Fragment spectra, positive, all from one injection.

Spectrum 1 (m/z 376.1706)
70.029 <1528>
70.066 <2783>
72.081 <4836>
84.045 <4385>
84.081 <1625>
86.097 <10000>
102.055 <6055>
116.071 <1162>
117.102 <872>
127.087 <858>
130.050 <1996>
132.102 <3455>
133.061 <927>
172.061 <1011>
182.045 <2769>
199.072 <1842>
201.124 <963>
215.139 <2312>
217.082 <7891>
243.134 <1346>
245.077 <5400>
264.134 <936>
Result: Peaks explained: 217.082 C8H13N2O5+, 102.055 C4H8NO2+, 86.097 C5H12N+. Ion formula probably C15H26N3O8+. Confidence 0.54. Retention 68 s.

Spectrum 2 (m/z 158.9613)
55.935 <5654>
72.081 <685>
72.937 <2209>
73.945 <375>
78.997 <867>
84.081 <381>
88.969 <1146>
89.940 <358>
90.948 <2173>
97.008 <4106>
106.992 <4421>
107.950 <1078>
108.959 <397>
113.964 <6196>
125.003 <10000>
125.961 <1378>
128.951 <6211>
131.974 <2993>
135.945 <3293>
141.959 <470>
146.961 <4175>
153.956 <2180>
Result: Reads as inorganic or metal-containing ion. Confidence 0.80. Retention 69 s.

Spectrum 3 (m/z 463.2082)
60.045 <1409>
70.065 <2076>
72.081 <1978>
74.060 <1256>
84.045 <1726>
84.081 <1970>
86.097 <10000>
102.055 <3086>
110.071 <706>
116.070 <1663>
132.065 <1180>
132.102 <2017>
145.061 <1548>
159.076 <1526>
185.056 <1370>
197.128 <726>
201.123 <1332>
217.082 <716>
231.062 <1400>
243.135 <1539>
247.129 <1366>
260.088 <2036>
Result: Low-mass fragments fit 102.055 C4H8NO2+, 86.097 C5H12N+, 70.065 C4H8N+. Candidate ion formulas, none certain: C23H31N2O8+ 0.11. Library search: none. Retention 69 s.

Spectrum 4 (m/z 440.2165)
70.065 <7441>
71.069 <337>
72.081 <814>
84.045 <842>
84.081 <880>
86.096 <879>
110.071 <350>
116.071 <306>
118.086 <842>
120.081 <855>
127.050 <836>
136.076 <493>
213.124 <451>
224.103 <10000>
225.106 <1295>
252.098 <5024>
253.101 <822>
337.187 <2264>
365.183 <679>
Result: Ion formula probably C19H30N5O7+. Another ion of the same compound would help confirm this. Confidence 0.62. Retention 69 s.

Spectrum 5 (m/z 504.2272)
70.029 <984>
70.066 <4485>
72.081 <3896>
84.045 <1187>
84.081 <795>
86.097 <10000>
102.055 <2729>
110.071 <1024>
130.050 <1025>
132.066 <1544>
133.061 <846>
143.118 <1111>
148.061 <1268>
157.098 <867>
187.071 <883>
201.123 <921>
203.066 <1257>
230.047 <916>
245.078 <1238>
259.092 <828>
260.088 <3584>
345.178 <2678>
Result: Ion formula probably C20H34N5O10+. A better scan would help confirm this. Confidence 0.70. Retention 70 s.

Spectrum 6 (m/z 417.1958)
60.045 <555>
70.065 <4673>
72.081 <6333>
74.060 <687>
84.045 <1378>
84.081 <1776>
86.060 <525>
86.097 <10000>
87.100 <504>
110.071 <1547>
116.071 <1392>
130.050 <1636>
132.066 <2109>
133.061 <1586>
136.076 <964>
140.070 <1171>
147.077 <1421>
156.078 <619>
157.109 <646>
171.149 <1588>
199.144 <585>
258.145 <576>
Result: Fragments: 86.097 C5H12N+, 72.081 C4H10N+. Likely formula C17H28N4O8 ([M+H]+, ion C17H29N4O8+). Confidence 0.82. Retention 71 s.

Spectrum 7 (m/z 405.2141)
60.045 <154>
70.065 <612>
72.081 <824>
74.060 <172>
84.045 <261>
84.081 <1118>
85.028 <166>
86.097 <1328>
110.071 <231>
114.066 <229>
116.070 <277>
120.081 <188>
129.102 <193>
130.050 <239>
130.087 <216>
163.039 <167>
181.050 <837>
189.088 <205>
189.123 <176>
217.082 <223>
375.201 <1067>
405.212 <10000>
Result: Low-mass fragments fit 86.097 C5H12N+, 84.081 C5H10N+, 72.081 C4H10N+. Formula: undetermined. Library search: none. Retention 72 s.

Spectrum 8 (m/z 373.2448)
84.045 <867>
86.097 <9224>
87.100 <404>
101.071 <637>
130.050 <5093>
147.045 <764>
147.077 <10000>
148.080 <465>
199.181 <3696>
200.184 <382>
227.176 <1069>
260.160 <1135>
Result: Main product ions: 147.077 C5H11N2O3+, 86.097 C5H12N+. Tentatively Ile-Ile-Gln, CCC(C)C(N)C(=O)NC(C(=O)NC(CCC(N)=O)C(=O)O)C(C)CC or a related isomer (C17H32N4O5, [M+H]+). Class: Polypeptides. Confidence 0.52. Retention 72 s.
Possible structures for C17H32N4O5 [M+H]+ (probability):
- Leu-Leu-Gln, CC(C)CC(N)C(=O)NC(CC(C)C)C(=O)NC(CCC(N)=O)C(=O)O, p=0.12
- Ile-Ile-Gln, CCC(C)C(N)C(=O)NC(C(=O)NC(CCC(N)=O)C(=O)O)C(C)CC, p=0.09
- Leu-Ile-Gln, CCC(C)C(NC(=O)C(N)CC(C)C)C(=O)NC(CCC(N)=O)C(=O)O, p=0.08
- Ile-Leu-Gln, CCC(C)C(N)C(=O)NC(CC(C)C)C(=O)NC(CCC(N)=O)C(=O)O, p=0.07
- something else, p=0.64

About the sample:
Sample origin: Mus musculus
Instrument: Q Exactive
Study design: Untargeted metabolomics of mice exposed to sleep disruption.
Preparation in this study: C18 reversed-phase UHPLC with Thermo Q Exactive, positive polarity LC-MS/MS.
Treatment: sleep disruption (group not specified)
Method: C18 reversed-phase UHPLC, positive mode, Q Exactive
Strain: C57BL/6N
Dataset: ONR MouseStudy
